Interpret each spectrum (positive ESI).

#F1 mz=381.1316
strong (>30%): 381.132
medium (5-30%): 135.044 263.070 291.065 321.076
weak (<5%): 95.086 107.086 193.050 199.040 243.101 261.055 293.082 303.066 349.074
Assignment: Formula candidates: C22H21O6+, score 0.22. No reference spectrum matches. Elutes at 5.0 min.

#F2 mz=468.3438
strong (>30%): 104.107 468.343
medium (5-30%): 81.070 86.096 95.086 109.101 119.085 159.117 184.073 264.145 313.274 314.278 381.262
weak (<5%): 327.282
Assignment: By mass alone: 159.117 C12H15+, 119.085 C9H11+, 109.101 C8H13+, 104.107 C5H14NO+, 95.086 C7H11+, 86.096 C5H12N+, 81.070 C6H9+. Commonly read as 104.107 (choline), though other structures fit. Formula candidates: C25H46N3O5+, score 0.38; C23H51NO6P+, score 0.14. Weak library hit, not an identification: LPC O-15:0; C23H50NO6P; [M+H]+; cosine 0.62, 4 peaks. Elutes at 5.1 min.

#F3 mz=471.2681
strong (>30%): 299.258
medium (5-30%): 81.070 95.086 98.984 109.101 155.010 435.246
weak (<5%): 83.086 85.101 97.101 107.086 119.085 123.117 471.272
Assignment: By mass alone: 109.101 C8H13+, 95.086 C7H11+, 81.070 C6H9+. No confident formula. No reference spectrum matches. Elutes at 5.0 min.

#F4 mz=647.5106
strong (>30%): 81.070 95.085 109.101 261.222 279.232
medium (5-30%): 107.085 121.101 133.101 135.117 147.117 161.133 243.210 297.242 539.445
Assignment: Formula candidates: C36H71O9+, score 0.59; C37H67N4O5+, score 0.12. If right, neutral C36H70O9, [M+H]+. Assuming C36H71O9+: main product ions: 297.242 C18H33O3+, 279.232 C18H31O2+, 261.222 C18H29O+, 243.210 C18H27+, 161.133 C12H17+, 147.117 C11H15+, 135.117 C10H15+, 133.101 C10H13+, 121.101 C9H13+, 109.101 C8H13+, 107.085 C8H11+, 95.085 C7H11+, 81.070 C6H9+. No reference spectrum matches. Elutes at 5.1 min.

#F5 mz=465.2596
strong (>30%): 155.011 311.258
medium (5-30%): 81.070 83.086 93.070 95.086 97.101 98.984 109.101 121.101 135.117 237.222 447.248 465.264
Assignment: Best ion formula, uncertain: C22H42O8P+. Elutes at 4.9 min.
Assigned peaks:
- 81.070: C6H9+
- 83.086: C6H11+
- 93.070: C7H9+
- 95.086: C7H11+
- 97.101: C7H13+
- 98.984: H4O4P+
- 109.101: C8H13+
- 121.101: C9H13+
- 135.117: C10H15+
- 155.011: C3H8O5P+
- 237.222: C16H29O+
- 311.258: C19H35O3+
- 447.248: C22H40O7P+ (loss of H2O)
- 465.264: C22H42O8P+ precursor

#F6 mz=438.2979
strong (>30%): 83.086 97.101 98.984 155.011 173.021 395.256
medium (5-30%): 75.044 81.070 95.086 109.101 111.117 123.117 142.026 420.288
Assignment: A weak lead: LPE O-16:1, C21H44NO6P, [M+H]+. Elutes at 5.0 min.
Assigned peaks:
- 75.044: C3H7O2+
- 81.070: C6H9+
- 83.086: C6H11+
- 95.086: C7H11+
- 97.101: C7H13+
- 98.984: H4O4P+
- 109.101: C8H13+
- 111.117: C8H15+
- 123.117: C9H15+
- 142.026: C2H9NO4P+
- 155.011: C3H8O5P+
- 173.021: C3H10O6P+
- 395.256: C19H40O6P+ (loss of C2H5N)
- 420.288: C21H43NO5P+ (loss of H2O)

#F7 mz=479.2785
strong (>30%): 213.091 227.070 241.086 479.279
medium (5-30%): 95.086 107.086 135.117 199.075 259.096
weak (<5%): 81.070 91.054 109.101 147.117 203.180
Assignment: Formula candidates: C30H39O5+, score 0.90. Assuming C30H39O5+: peaks explained: 259.096 C15H15O4+, 241.086 C15H13O3+, 227.070 C14H11O3+, 213.091 C14H13O2+, 203.180 C15H23+, 199.075 C13H11O2+, 147.117 C11H15+, 135.117 C10H15+, 107.086 C8H11+, 95.086 C7H11+, 91.054 C7H7+, 81.070 C6H9+. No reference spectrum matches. Elutes at 4.9 min.

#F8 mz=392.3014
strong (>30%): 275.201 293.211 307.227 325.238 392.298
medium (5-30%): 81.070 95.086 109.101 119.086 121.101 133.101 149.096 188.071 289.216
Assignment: Formula candidates: C20H42NO6+, score 0.68. Assuming C20H42NO6+: fragment formulas: 325.238 C19H33O4+, 307.227 C19H31O3+, 293.211 C18H29O3+, 289.216 C19H29O2+, 275.201 C18H27O2+, 149.096 C10H13O+, 133.101 C10H13+, 121.101 C9H13+, 119.086 C9H11+, 109.101 C8H13+, 95.086 C7H11+, 81.070 C6H9+. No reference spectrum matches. Elutes at 5.0 min.

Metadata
The study covers: Pseudomonas, Bacillus, Melon
Acquired on: Q Exactive
Run details: treatment: uninoculated control; material: soil
Data set: bacterized plants
Repository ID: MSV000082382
